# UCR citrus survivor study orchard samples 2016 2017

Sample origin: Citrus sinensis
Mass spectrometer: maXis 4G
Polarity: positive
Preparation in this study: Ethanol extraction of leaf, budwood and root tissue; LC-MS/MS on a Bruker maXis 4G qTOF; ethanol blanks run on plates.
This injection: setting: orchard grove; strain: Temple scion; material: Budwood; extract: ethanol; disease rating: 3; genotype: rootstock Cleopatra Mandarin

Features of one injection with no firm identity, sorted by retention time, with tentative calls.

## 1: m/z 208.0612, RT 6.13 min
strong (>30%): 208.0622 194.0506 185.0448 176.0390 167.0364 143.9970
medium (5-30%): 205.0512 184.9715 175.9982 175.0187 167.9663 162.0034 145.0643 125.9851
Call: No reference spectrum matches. No formula scored well.

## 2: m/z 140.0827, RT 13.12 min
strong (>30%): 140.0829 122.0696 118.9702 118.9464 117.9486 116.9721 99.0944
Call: Tentative composition C6H10N3O+.

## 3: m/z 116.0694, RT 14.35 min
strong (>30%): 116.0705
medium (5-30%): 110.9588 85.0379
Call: Tentative composition C5H10NO2+. A better scan would help confirm this.

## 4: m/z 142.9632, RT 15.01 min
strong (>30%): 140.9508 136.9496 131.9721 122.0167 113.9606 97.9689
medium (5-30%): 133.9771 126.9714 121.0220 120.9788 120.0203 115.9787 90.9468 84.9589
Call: Likely inorganic or metal-containing ion.
